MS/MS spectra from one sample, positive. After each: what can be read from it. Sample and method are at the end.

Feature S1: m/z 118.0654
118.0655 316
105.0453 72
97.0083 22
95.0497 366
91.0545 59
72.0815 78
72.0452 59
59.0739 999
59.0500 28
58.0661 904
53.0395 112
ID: Fragment formulas: 91.0545 C7H7+, 53.0395 C4H5+. Ion formula C8H8N+; adduct and structure open. RT 847 s.

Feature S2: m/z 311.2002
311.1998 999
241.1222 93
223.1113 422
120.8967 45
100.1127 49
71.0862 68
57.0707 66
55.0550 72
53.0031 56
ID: Fragment formulas: 241.1222 C16H17O2+, 223.1113 C16H15O+, 55.0550 C4H7+. [M+H]+ of C21H26O2; a weak lead is Cannabinol, CCCCCc1cc(O)c2c(c1)OC(C)(C)c1ccc(C)cc1-2 or something close to it. Estimated probability 0.63. RT 853 s.
Candidates for C21H26O2 [M+H]+, with the chance of each: Cannabinol, CCCCCc1cc(O)c2c(c1)OC(C)(C)c1ccc(C)cc1-2, p=0.27 | 6,9,9-trimethyl-3-pentylxanthen-1-ol, CCCCCc1cc(O)c2c(c1)Oc1cc(C)ccc1C2(C)C, p=0.05 | Cannabinodiol, C=C(C)c1ccc(C)cc1-c1c(O)cc(CCCCC)cc1O, p=0.05 | CCCc1ccc(-c2ccc(C(=O)OCC(C)CC)cc2)cc1 (in silico), p=0.03 | none of these, p=0.60

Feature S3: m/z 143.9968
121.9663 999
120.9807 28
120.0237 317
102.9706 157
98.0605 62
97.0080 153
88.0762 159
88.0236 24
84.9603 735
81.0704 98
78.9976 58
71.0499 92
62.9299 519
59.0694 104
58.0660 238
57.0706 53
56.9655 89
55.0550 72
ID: Formula: undetermined. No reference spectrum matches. RT 857 s.

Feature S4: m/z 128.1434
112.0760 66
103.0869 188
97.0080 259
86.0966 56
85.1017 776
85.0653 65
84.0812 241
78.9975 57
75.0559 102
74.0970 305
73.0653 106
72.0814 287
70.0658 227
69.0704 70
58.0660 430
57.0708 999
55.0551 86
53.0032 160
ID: Losses from the precursor: C4H8 to 72.0814. Likely formula C8H17N ([M+H]+, ion C8H18N+). Estimated probability 0.73. RT 852 s.

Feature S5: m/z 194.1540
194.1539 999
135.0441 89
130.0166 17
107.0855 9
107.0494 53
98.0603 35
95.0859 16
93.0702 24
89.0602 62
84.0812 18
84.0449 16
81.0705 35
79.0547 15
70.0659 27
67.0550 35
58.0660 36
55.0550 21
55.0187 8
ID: Ion formula C12H20NO+; adduct and structure open. A better scan would help confirm this. Estimated probability 0.97. RT 854 s.
Candidates for C12H19NO [M+H]+, with the chance of each: 1-azatricyclo[7.3.1.05,13]tridecan-2-one, O=C1CCC2CCCC3CCCN1C32, p=0.15 | none of these, p=0.85

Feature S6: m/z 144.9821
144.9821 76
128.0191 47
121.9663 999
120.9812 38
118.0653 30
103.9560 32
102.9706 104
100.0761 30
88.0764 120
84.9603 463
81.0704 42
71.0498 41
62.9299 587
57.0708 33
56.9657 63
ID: Reads as iron adduct ion (FeC3H7NO2+). Estimated probability 0.97. RT 851 s.

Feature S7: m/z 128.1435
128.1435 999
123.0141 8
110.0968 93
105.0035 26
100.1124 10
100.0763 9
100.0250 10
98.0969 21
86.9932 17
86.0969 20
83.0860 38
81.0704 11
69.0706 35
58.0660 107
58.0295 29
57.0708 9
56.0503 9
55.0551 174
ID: Losses from the precursor: C3H6 to 86.0969, C2H7N to 83.0860, C3H9N to 69.0706. Likely formula C8H17N ([M+H]+, ion C8H18N+). Estimated probability 0.83. RT 848 s.
Candidates for C8H17N [M+H]+, with the chance of each: N-ethylhex-2-en-1-amine, CCCC=CCNCC, p=0.21 | N-Ethyl-hexahydro-1H-azepine, CCN1CCCCCC1, p=0.05 | N-Ethylcyclohexylamine, CCNC1CCCCC1, p=0.03 | none of these, p=0.71

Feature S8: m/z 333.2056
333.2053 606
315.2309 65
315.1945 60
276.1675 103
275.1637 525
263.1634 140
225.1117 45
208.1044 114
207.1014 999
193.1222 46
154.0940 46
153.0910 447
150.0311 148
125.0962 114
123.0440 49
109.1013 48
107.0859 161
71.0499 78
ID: [M+H]+ of C20H28O4; a weak lead is Cannabichromanon, CCCCCc1cc(O)c2c(c1)OC(C)(C)C(CCC(C)=O)C2=O or something close to it. Class: Benzopyrans. Estimated probability 0.52. RT 856 s.
Candidates for C20H28O4 [M+H]+, with the chance of each: Cannabichromanon, CCCCCc1cc(O)c2c(c1)OC(C)(C)C(CCC(C)=O)C2=O, p=0.33 | none of these, p=0.67

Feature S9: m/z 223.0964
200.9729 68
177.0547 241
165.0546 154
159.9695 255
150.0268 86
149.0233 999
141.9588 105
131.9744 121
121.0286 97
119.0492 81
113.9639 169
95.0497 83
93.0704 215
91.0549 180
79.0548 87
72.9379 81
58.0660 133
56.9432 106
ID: Losses from the precursor: C2H6O to 177.0547, C5H8O4 to 91.0549. [M+H]+ of C12H14O4; a weak lead is Diethyl phthalate, CCOC(=O)c1ccccc1C(=O)OCC or something close to it. Estimated probability 0.62. RT 847 s.
Candidates for C12H14O4 [M+H]+, with the chance of each: Diethyl phthalate, CCOC(=O)c1ccccc1C(=O)OCC, p=0.30 | 2,2-diethoxy-1-benzofuran-3-one, CCOC1(OCC)Oc2ccccc2C1=O, p=0.04 | none of these, p=0.66

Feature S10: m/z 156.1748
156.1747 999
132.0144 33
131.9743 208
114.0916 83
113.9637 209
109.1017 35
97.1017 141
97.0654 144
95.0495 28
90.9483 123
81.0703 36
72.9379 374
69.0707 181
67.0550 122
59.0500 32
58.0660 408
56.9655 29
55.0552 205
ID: Losses from the precursor: C3H9N to 97.1017. Ion formula C10H22N+; adduct and structure open. RT 849 s.

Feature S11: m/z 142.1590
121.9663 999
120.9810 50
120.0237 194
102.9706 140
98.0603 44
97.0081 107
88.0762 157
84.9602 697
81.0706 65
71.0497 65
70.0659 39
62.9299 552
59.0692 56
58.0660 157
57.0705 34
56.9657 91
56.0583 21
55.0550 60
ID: Ion formula C9H20N+; adduct and structure open. A better scan would help confirm this. Some main peaks are unassigned, so the spectrum may be mixed. RT 852 s.

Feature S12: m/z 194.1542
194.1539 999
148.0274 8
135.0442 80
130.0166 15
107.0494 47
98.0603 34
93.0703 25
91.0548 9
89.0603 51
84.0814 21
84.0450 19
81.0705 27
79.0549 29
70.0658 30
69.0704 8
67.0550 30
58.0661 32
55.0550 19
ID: Ion formula C12H20NO+; adduct and structure open. A better scan would help confirm this. Estimated probability 0.97. RT 844 s.
Candidates for C12H19NO [M+H]+, with the chance of each: 1-azatricyclo[7.3.1.05,13]tridecan-2-one, O=C1CCC2CCCC3CCCN1C32, p=0.15 | none of these, p=0.85

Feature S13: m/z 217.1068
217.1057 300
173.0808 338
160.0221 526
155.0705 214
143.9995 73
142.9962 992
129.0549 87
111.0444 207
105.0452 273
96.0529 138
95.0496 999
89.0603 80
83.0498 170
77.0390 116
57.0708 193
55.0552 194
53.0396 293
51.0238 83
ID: Losses from the precursor: C6H10O5 to 55.0552. Main product ions: 173.0808 C8H13O4+, 95.0496 C6H7O+, 53.0396 C4H5+. [M+H]+ of C10H16O5; a weak lead is Lactone G (AA-DEG), O=C1CCCCC(=O)OCCOCCO1 or something close to it. Estimated probability 0.51. RT 854 s.
Candidates for C10H16O5 [M+H]+, with the chance of each: Lactone G (AA-DEG), O=C1CCCCC(=O)OCCOCCO1, p=0.26 | none of these, p=0.74

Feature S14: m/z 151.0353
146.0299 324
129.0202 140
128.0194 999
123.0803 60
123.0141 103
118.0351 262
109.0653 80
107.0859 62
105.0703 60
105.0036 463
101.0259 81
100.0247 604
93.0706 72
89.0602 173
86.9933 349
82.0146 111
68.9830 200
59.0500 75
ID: Reads as magnesium adduct ion (MgC5H7N2O2+). Estimated probability 0.79. RT 849 s.

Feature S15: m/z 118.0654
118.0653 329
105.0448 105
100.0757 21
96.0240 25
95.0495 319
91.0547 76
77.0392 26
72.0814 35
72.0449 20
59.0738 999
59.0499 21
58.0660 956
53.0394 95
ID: Ion formula C8H8N+; adduct and structure open. RT 856 s.

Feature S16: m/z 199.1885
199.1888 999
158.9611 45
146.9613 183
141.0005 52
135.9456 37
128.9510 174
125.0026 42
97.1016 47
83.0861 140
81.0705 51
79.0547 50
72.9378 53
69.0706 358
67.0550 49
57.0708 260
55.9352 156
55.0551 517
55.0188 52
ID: Formula: undetermined. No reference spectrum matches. RT 846 s.

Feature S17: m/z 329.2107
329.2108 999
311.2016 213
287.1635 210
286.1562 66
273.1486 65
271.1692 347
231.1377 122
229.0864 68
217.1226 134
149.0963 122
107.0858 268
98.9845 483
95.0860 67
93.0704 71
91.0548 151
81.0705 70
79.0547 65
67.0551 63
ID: Losses from the precursor: H2O to 311.2016, C4H8 to 273.1486. Fragments: 311.2016 C21H27O2+, 271.1692 C18H23O2+, 107.0858 C8H11+. Likely formula C21H28O3 ([M+H]+, ion C21H29O3+). Class: Benzopyrans. Estimated probability 0.75. RT 853 s.
Candidates for C21H28O3 [M+H]+, with the chance of each: CCCCCc1cc(O)c2c(c1)OC(C)(C)C1=C2CC(C)CC1=O, p=0.11 | CCCCCc1cc(O)c2c(c1)OC(C)(C)C1=C2C(=O)C(C)CC1, p=0.05 | none of these, p=0.84

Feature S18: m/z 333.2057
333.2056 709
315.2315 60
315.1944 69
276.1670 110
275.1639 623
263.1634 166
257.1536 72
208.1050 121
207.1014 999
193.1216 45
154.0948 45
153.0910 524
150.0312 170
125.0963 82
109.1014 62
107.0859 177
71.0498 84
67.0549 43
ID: [M+H]+ of C20H28O4; a weak lead is Cannabichromanon, CCCCCc1cc(O)c2c(c1)OC(C)(C)C(CCC(C)=O)C2=O or something close to it. Class: Benzopyrans. Estimated probability 0.52. RT 846 s.
Candidates for C20H28O4 [M+H]+, with the chance of each: Cannabichromanon, CCCCCc1cc(O)c2c(c1)OC(C)(C)C(CCC(C)=O)C2=O, p=0.33 | none of these, p=0.67

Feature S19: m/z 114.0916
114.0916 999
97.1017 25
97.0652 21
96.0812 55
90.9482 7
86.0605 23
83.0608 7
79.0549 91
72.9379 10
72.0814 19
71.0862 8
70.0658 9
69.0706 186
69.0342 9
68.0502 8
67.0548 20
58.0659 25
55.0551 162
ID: Losses from the precursor: H2O to 96.0812, C2H4 to 86.0605, H2O + NH3 to 79.0549, CH3NO to 69.0706. Fragment formulas: 69.0706 C5H9+, 55.0551 C4H7+. [M+H]+ of C6H11NO; probably Caprolactam, OC1=NCCCCC1 or a near isomer. Estimated probability 0.73. RT 852 s.
Candidates for C6H11NO [M+H]+, with the chance of each: Caprolactam, OC1=NCCCCC1, p=0.35 | Cyclohexanone oxime, ON=C1CCCCC1, p=0.07 | none of these, p=0.58

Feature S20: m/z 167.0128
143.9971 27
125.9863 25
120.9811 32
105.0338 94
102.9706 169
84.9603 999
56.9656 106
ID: Likely inorganic or metal-containing ion. Estimated probability 0.80. RT 850 s.

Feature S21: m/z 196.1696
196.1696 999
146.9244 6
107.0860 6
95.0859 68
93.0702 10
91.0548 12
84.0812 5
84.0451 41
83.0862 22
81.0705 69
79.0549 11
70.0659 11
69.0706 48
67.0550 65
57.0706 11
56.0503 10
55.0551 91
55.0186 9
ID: Likely formula C12H21NO ([M+H]+, ion C12H22NO+). Estimated probability 0.75. RT 849 s.
Candidates for C12H21NO [M+H]+, with the chance of each: 5-[(E)-oct-1-enyl]pyrrolidin-2-one, CCCCCCC=CC1CCC(=O)N1, p=0.17 | none of these, p=0.83

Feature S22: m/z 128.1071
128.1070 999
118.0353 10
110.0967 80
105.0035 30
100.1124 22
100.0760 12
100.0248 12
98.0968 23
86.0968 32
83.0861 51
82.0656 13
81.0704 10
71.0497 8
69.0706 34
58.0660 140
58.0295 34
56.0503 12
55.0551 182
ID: Losses from the precursor: H2O to 110.0967, CH2O to 98.0968, C2H2O to 86.0968, CH3NO to 83.0861. Likely formula C7H13NO ([M+H]+, ion C7H14NO+). Estimated probability 0.86. RT 854 s.
Candidates for C7H13NO [M+H]+, with the chance of each: azepane-1-carbaldehyde, O=CN1CCCCCC1, p=0.07 | azocan-2-one, O=C1CCCCCCN1, p=0.03 | none of these, p=0.90

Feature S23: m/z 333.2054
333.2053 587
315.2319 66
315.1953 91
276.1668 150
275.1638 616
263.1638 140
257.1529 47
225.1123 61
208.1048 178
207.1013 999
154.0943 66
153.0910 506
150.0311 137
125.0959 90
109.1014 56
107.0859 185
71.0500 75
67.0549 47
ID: [M+H]+ of C20H28O4; a weak lead is Cannabichromanon, CCCCCc1cc(O)c2c(c1)OC(C)(C)C(CCC(C)=O)C2=O or something close to it. Class: Benzopyrans. Estimated probability 0.52. RT 853 s.
Candidates for C20H28O4 [M+H]+, with the chance of each: Cannabichromanon, CCCCCc1cc(O)c2c(c1)OC(C)(C)C(CCC(C)=O)C2=O, p=0.33 | none of these, p=0.67

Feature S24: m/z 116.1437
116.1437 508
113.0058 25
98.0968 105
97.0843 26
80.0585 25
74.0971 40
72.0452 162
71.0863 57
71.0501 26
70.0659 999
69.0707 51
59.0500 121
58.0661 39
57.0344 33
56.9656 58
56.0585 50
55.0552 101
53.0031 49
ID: Best ion formula, uncertain: C7H18N+. This spectrum alone may not be enough to confirm it. RT 843 s.

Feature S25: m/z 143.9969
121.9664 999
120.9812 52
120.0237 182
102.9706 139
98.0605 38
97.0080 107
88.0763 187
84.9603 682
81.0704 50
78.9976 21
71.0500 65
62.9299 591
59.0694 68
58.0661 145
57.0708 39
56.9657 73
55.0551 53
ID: Formula: undetermined. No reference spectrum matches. RT 846 s.

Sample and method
Species named by the depositors: Water
Preparation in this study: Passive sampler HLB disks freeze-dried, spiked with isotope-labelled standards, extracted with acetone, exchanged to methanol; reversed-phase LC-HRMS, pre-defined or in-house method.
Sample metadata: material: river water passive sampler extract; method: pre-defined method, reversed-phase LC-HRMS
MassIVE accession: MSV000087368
